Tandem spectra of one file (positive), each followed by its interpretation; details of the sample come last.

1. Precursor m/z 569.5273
59.061 100 C2H7N2+
88.113 46 C5H14N+
89.060 25
371.228 18
133.086 17
73.029 4
74.097 4
102.128 4
57.071 3
91.931 3
177.114 2
545.040 2
524.413 2
What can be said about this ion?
Best ion formula, uncertain: C34H69N2O4+. Another ion of the same compound would help confirm this. (p = 0.83). Elutes at 18.0 min.

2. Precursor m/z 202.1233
202.123 100 C13H16NO+ (precursor)
174.091 40 C11H12NO+ (loss of C2H4)
175.095 3
173.083 2
145.089 1
Annotation?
Tentatively 6-ethoxy-2,4-dimethylquinoline, CCOc1ccc2nc(C)cc(C)c2c1 (C13H15NO, [M+H]+). (p = 0.66). Elutes at 18.0 min.
Ranked candidates for C13H15NO [M+H]+: 6-ethoxy-2,4-dimethylquinoline, CCOc1ccc2nc(C)cc(C)c2c1, p=0.66 | other, p=0.34

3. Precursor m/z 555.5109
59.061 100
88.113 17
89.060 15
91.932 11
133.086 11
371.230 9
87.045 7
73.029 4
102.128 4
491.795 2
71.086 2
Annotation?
Low-mass fragments fit 89.060 C4H9O2+, 88.113 C5H14N+, 87.045 C4H7O2+, 59.061 C2H7N2+. Elutes at 18.1 min.

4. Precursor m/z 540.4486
89.060 100
59.061 69
327.201 55 C14H31O8+
133.086 52
73.029 31 C3H5O2+
88.113 30
71.086 10 C5H11+
446.310 8
90.977 8
251.289 8
354.334 7
482.038 7
177.113 7
57.071 7 C4H9+
Best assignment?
Best ion formula, uncertain: C28H62NO8+. (p = 0.54). Elutes at 18.1 min.

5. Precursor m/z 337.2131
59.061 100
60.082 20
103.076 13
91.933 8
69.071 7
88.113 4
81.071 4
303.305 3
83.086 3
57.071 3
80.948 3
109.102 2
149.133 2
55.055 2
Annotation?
Formula candidates: C18H29N2O4+ (75% of fragment height). Top candidate: [M+H]+ of C18H28N2O4. Assuming C18H29N2O4+: peaks explained: 103.076 C5H11O2+, 88.113 C5H14N+, 69.071 C5H9+, 60.082 C3H10N+, 59.061 C2H7N2+. Elutes at 18.2 min.

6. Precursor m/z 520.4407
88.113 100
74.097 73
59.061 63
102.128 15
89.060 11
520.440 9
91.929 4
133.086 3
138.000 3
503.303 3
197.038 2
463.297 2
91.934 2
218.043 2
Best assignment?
Low-mass fragments fit 102.128 C6H16N+, 89.060 C4H9O2+, 88.113 C5H14N+, 74.097 C4H12N+, 59.061 C2H7N2+. Elutes at 18.2 min.

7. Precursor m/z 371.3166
129.055 100 C6H9O3+
111.045 89 C6H7O2+
147.065 77 C6H11O4+
101.060 70 C5H9O2+
71.086 56 C5H11+
57.071 34 C4H9+
91.930 24
185.118 20 C10H17O3+
85.102 18 C6H13+
59.061 15
90.977 14
88.113 14
83.050 13 C5H7O+
89.060 8
Best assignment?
[M+H]+ of C22H42O4; probably Di(2-ethylhexyl) adipate, CCCCC(CC)COC(=O)CCCCC(=O)OCC(CC)CCCC or a near isomer. Class: Fatty Acyls. (p = 0.87). Elutes at 18.2 min.
Ranked candidates for C22H42O4 [M+H]+: Di(2-ethylhexyl) adipate, CCCCC(CC)COC(=O)CCCCC(=O)OCC(CC)CCCC, p=0.43 | other, p=0.57

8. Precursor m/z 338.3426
59.061 100
60.082 88 C3H10N+
338.341 66 C22H44NO+ (precursor)
97.102 29 C7H13+
69.071 27 C5H9+
83.086 26 C6H11+
57.071 25 C4H9+
81.070 22 C6H9+
91.929 21
95.086 18 C7H11+
321.314 10 C22H41O+ (loss of NH3)
71.086 9 C5H11+
303.306 9 C22H39+ (loss of H2O + NH3)
109.102 8 C8H13+
Annotation?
C22H44NO+; most likely C22H43NO as [M+H]+. No structure assigned. (p = 0.80). Elutes at 18.3 min.

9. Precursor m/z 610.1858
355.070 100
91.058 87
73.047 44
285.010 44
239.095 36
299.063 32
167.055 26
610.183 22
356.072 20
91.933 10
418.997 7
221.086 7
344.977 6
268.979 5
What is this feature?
Reads as siloxane background ion. (p = 0.95). Elutes at 18.3 min.

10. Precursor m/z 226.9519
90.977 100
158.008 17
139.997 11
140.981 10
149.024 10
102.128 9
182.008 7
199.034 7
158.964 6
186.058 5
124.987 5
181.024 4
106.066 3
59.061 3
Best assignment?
Probably not a sample metabolite as such: salt cluster ion, C3HO4F3Na3+. (p = 0.94). Elutes at 18.4 min.

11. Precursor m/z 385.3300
111.045 100 C6H7O2+
129.055 94 C6H9O3+
101.060 73 C5H9O2+
71.086 65 C5H11+
185.117 64 C10H17O3+
59.061 63
57.071 58 C4H9+
103.076 36 C5H11O2+
147.066 36 C6H11O4+
85.102 35 C6H13+
83.050 21 C5H7O+
88.112 20
203.128 7 C10H19O4+
311.259 7 C19H35O3+ (loss of C4H10O)
Which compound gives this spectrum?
C23H45O4+; most likely C23H44O4 as [M+H]+. No structure assigned. Class: Fatty Acyls. (p = 0.77). Elutes at 18.4 min.
Ranked candidates for C23H44O4 [M+H]+: CCCCCCCCCCCCCOC(=O)CCCCC(=O)OCC(C)C (in silico), p=0.08 | CCCCCCCCCCCCCOC(=O)CCCCC(=O)OCCCC (in silico), p=0.03 | other, p=0.89

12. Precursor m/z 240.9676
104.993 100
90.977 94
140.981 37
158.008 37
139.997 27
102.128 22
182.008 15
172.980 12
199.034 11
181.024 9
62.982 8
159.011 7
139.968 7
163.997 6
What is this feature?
Probably not a sample metabolite as such: salt cluster ion, C4H5O6Na4+. (p = 0.95). Elutes at 18.4 min.

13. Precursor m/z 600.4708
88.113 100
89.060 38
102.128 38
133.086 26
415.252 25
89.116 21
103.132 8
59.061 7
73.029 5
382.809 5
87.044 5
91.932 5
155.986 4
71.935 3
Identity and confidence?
Low-mass fragments fit 102.128 C6H16N+, 89.060 C4H9O2+, 88.113 C5H14N+, 73.029 C3H5O2+, 59.061 C2H7N2+. Commonly read as 89.060 (polyethylene glycol unit), though other structures fit. Elutes at 18.4 min.

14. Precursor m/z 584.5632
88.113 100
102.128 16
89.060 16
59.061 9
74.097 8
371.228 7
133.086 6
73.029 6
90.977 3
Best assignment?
Formula candidates: C36H74NO4+ (71% of fragment height). Low-mass fragments fit 102.128 C6H16N+, 89.060 C4H9O2+, 88.113 C5H14N+, 74.097 C4H12N+, 73.029 C3H5O2+, 59.061 C2H7N2+. Commonly read as 89.060 (polyethylene glycol unit), though other structures fit. Elutes at 18.5 min.

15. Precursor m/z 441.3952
59.061 100
129.055 60 C6H9O3+
101.060 58 C5H9O2+
71.086 58 C5H11+
57.071 47 C4H9+
147.065 45 C6H11O4+
111.044 45 C6H7O2+
85.102 33 C6H13+
88.113 32
311.259 13 C19H35O3+
241.179 8 C14H25O3+
102.128 7
83.050 6 C5H7O+
87.045 5 C4H7O2+
Identity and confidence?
C27H53O4+; most likely C27H52O4 as [M+H]+. No structure assigned. Class: Fatty Acyls. (p = 0.90). Elutes at 18.5 min.
Ranked candidates for C27H52O4 [M+H]+: CCCCCCCCCCCCCOC(=O)CCCCC(=O)OCCCCCCCC (in silico), p=0.14 | other, p=0.86

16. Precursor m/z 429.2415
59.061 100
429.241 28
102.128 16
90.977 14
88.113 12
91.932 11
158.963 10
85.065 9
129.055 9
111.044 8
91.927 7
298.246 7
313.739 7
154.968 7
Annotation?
Formula candidates: C21H37N2O5S+ (67% of fragment height). Low-mass fragments fit 102.128 C6H16N+, 88.113 C5H14N+, 59.061 C2H7N2+. Elutes at 18.5 min.

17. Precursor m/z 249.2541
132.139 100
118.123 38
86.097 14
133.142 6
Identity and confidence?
Low-mass fragments fit 132.139 C7H18NO+, 118.123 C6H16NO+. Elutes at 18.5 min.

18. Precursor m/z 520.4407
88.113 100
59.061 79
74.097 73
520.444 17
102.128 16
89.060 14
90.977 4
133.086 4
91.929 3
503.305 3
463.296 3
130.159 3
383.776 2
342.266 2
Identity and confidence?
Low-mass fragments fit 102.128 C6H16N+, 89.060 C4H9O2+, 88.113 C5H14N+, 74.097 C4H12N+, 59.061 C2H7N2+. Elutes at 18.6 min.

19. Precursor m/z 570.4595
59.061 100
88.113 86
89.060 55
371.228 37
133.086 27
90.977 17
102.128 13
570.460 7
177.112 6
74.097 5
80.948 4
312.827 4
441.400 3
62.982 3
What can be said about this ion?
Low-mass fragments fit 102.128 C6H16N+, 89.060 C4H9O2+, 88.113 C5H14N+, 59.061 C2H7N2+. Commonly read as 89.060 (polyethylene glycol unit), though other structures fit. Elutes at 18.6 min.

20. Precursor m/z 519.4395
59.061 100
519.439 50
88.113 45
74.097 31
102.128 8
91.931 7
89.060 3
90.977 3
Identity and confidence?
The ion is C31H60NaO4+. Another ion of the same compound would help confirm this. Much of the strong signal is not assigned to this ion. Elutes at 18.7 min.

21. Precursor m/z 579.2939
301.141 100 C16H22NaO4+
132.905 29
88.113 12
102.128 7
316.093 7
399.224 6
322.294 6
133.998 6
59.061 5
288.285 5
360.979 5
57.041 4
Identity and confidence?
Best ion formula, uncertain: C32H44NaO8+. A better scan would help confirm this. (p = 0.73). Elutes at 18.7 min.

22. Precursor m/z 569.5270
59.061 100 C2H7N2+
88.113 42 C5H14N+
89.060 34
133.086 15
371.228 14
91.931 14
102.128 4 C6H16N+
74.097 4
73.029 3
166.939 2
71.086 2
474.821 2
98.973 2
53.897 2
Annotation?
Best ion formula, uncertain: C34H69N2O4+. Another ion of the same compound would help confirm this. (p = 0.59). Elutes at 18.7 min.

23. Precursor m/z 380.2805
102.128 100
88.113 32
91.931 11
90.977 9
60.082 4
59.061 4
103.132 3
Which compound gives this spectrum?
Formula candidates: C22H38NO4+ (57% of fragment height). Low-mass fragments fit 102.128 C6H16N+, 88.113 C5H14N+. Elutes at 18.8 min.

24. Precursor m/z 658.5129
89.060 100 C4H9O2+
133.086 52 C6H13O3+
459.281 36 C20H43O11+
658.508 25 C33H72NO11+ (precursor)
91.929 22
91.934 12
87.045 11 C4H7O2+
177.112 9 C8H17O4+
573.837 9
90.977 8
386.769 8
564.848 8
105.962 7
112.935 6
Which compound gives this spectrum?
C33H72NO11+; most likely C33H68O11 as [M+NH4]+. No structure assigned. (p = 0.75). Elutes at 18.8 min.
Ranked candidates for C33H68O11 [M+NH4]+: C13-Alcohol-10-ethoxylate, CCCCCCCCCCCCCOCCOCCOCCOCCOCCOCCOCCOCCOCCOCCO, p=0.13 | CCCCCCCCCCCC(C)OCCOCCOCCOCCOCCOCCOCCOCCOCCOCCO, p=0.13 | CC(C)CCCCCCCCCCOCCOCCOCCOCCOCCOCCOCCOCCOCCOCCO, p=0.05 | other, p=0.69

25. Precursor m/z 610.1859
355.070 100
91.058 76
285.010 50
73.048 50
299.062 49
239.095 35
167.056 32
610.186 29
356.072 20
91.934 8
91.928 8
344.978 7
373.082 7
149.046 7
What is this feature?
Reads as siloxane background ion. (p = 0.95). Elutes at 18.8 min.

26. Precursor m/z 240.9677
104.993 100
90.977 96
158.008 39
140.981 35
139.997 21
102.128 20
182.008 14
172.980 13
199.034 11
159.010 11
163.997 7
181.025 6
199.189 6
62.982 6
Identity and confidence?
Probably not a sample metabolite as such: salt cluster ion, C4H5O6Na4+. (p = 0.95). Elutes at 18.8 min.

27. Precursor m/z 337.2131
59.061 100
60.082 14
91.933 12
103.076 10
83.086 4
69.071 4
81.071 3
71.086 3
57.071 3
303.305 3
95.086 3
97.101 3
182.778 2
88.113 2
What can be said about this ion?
Formula candidates: C18H29N2O4+ (70% of fragment height). Low-mass fragments fit 60.082 C3H10N+, 59.061 C2H7N2+. Elutes at 18.8 min.

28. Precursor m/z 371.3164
129.055 100 C6H9O3+
111.045 73 C6H7O2+
147.066 71 C6H11O4+
101.060 64 C5H9O2+
71.086 36 C5H11+
57.071 32 C4H9+
91.932 19
59.061 19
185.118 18 C10H17O3+
85.102 16 C6H13+
83.050 13 C5H7O+
88.113 12
55.055 7 C4H7+
90.977 7
What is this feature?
[M+H]+ of C22H42O4; probably Di(2-ethylhexyl) adipate, CCCCC(CC)COC(=O)CCCCC(=O)OCC(CC)CCCC or a near isomer. Class: Fatty Acyls. (p = 0.88). Elutes at 18.9 min.
Ranked candidates for C22H42O4 [M+H]+: Di(2-ethylhexyl) adipate, CCCCC(CC)COC(=O)CCCCC(=O)OCC(CC)CCCC, p=0.43 | other, p=0.57

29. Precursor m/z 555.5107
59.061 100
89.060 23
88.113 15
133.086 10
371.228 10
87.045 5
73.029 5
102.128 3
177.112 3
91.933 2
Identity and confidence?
Low-mass fragments fit 89.060 C4H9O2+, 88.113 C5H14N+, 87.045 C4H7O2+, 73.029 C3H5O2+, 59.061 C2H7N2+. Commonly read as 89.060 (polyethylene glycol unit), though other structures fit. Elutes at 18.9 min.

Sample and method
Species: Homo sapiens
MS platform: Q-Exactive
Preparation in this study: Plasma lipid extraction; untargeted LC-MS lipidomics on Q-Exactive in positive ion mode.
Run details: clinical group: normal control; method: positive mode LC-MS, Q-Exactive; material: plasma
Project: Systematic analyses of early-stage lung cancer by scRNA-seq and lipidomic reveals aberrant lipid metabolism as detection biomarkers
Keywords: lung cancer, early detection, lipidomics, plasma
